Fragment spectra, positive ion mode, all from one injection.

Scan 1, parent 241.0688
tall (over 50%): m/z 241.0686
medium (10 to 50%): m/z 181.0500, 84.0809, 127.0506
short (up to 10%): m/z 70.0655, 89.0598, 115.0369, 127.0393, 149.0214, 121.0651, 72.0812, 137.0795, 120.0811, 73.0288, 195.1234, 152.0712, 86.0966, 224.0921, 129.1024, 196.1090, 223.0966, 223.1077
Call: By mass alone: 127.0393 C6H7O3+, 120.0811 C8H10N+, 89.0598 C4H9O2+, 73.0288 C3H5O2+, 70.0655 C4H8N+. Possible markers: 120.0811 (phenylalanine immonium), 89.0598 (polyethylene glycol unit), 70.0655 (proline immonium). Elutes at 0.5 min.

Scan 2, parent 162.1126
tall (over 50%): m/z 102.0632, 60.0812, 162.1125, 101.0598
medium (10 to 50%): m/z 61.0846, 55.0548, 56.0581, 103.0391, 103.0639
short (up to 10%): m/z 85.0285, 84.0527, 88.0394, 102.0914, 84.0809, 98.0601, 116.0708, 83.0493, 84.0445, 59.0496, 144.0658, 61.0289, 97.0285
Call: The ion is C7H16NO3+. (p = 1.00). Elutes at 0.2 min.
Annotated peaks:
- 162.1125 C7H16NO3+ precursor
- 116.0708 C5H10NO2+ (C2H6O lost)
- 103.0391 C4H7O3+ (C3H9N lost)
- 102.0914 C5H12NO+ (C2H4O2 lost)
- 101.0598 C5H9O2+ (C2H7NO lost)
- 98.0601 C5H8NO+ (C2H8O2 lost)
- 88.0394 C3H6NO2+ (C4H10O lost)
- 85.0285 C4H5O2+ (C3H11NO lost)
- 84.0809 C5H10N+ (C2H6O3 lost)
- 84.0445 C4H6NO+ (C3H10O2 lost)
- 83.0493 C5H7O+ (C2H9NO2 lost)
- 61.0289 C2H5O2+
- 60.0812 C3H10N+
- 59.0496 C3H7O+
- 55.0548 C4H7+

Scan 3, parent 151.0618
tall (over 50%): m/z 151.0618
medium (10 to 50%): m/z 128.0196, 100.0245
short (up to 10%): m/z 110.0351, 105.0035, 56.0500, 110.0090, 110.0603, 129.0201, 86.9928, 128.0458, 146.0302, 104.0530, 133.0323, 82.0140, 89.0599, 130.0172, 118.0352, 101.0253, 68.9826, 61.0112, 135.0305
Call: Tentative composition C5H12NO2S+. The selected precursor is its M+1 isotope peak. Elutes at 0.4 min.

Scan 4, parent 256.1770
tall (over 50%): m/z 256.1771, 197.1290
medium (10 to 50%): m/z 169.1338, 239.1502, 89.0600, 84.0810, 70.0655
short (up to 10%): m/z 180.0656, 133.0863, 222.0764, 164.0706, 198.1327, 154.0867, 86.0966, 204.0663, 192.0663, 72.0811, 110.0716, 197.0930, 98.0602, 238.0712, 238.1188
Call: Tentative composition C11H22N5O2+. (p = 0.81). Elutes at 0.4 min.
Annotated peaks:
- 256.1771 C11H22N5O2+ precursor
- 239.1502 C11H19N4O2+ (NH3 lost)
- 197.1290 C10H17N2O2+ (CH5N3 lost)
- 169.1338 C9H17N2O+ (C2H5N3O lost)
- 154.0867 C8H12NO2+
- 110.0716 C5H8N3+
- 98.0602 C5H8NO+
- 86.0966 C5H12N+
- 84.0810 C5H10N+
- 72.0811 C4H10N+
- 70.0655 C4H8N+

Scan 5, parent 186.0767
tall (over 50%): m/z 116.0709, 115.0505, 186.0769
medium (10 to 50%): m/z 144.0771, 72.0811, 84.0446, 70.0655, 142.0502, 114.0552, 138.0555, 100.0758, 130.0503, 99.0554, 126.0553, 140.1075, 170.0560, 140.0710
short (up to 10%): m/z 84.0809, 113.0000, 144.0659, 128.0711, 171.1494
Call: Tentative composition C8H12NO4+. (p = 0.78). Elutes at 0.3 min.
Annotated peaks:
- 186.0769 C8H12NO4+ precursor
- 144.0659 C6H10NO3+ (C2H2O lost)
- 142.0502 C6H8NO3+ (C2H4O lost)
- 140.0710 C7H10NO2+ (CH2O2 lost)
- 138.0555 C7H8NO2+ (CH4O2 lost)
- 130.0503 C5H8NO3+ (C3H4O lost)
- 128.0711 C6H10NO2+ (C2H2O2 lost)
- 126.0553 C6H8NO2+ (C2H4O2 lost)
- 116.0709 C5H10NO2+ (C3H2O2 lost)
- 114.0552 C5H8NO2+ (C3H4O2 lost)
- 100.0758 C5H10NO+ (C3H2O3 lost)
- 84.0809 C5H10N+
- 84.0446 C4H6NO+
- 72.0811 C4H10N+
- 70.0655 C4H8N+

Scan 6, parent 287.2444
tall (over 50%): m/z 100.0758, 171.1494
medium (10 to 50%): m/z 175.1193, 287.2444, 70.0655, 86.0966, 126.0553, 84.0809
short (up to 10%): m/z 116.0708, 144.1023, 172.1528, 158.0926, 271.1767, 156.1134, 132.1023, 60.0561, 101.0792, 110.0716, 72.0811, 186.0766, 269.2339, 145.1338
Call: [M+H]+ of C14H30N4O2; best candidate, uncertain: N1,N12-Diacetylspermine, CC(=O)NCCCNCCCCNCCCNC(C)=O. (p = 0.69). Elutes at 0.2 min.
Annotated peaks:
- 287.2444 C14H31N4O2+ precursor
- 269.2339 C14H29N4O+ (H2O lost)
- 175.1193 C6H15N4O2+
- 171.1494 C9H19N2O+
- 158.0926 C6H12N3O2+
- 156.1134 C7H14N3O+
- 144.1023 C7H14NO2+
- 132.1023 C6H14NO2+
- 126.0553 C6H8NO2+
- 116.0708 C5H10NO2+
- 110.0716 C5H8N3+
- 100.0758 C5H10NO+
- 86.0966 C5H12N+
- 84.0809 C5H10N+
- 72.0811 C4H10N+
- 70.0655 C4H8N+
Chance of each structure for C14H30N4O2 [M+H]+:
- N1,N12-Diacetylspermine, CC(=O)NCCCNCCCCNCCCNC(C)=O (0.69)
- something else (0.31)

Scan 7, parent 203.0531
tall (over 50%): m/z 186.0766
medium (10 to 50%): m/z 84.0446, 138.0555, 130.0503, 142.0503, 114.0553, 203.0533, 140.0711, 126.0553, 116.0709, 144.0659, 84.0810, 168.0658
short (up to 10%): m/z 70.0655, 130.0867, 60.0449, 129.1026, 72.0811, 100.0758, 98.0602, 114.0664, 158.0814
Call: By mass alone: 138.0555 C7H8NO2+, 130.0503 C5H8NO3+, 126.0553 C6H8NO2+, 98.0602 C5H8NO+, 84.0446 C4H6NO+, 60.0449 C2H6NO+. Possible markers: 84.0446 (glutamate or glutamine fragment). Elutes at 0.3 min.

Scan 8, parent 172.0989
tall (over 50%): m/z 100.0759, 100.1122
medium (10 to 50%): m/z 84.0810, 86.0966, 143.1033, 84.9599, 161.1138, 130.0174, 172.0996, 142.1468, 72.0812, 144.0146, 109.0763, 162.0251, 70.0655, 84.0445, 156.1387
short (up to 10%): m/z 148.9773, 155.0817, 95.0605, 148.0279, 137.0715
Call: By mass alone: 109.0763 C6H9N2+, 100.1122 C6H14N+, 100.0759 C5H10NO+, 95.0605 C5H7N2+, 86.0966 C5H12N+, 84.0810 C5H10N+, 84.0445 C4H6NO+, 72.0812 C4H10N+, 70.0655 C4H8N+. Possible markers: 86.0966 (leucine or isoleucine immonium), 84.0810 (lysine or pipecolate immonium). Elutes at 0.2 min.

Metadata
Source: Homo sapiens
MS platform: Q Exactive
Preparation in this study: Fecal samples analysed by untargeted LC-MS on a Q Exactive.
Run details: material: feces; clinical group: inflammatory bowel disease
Dataset: IBD Stool Samples Metabolomics
Tags: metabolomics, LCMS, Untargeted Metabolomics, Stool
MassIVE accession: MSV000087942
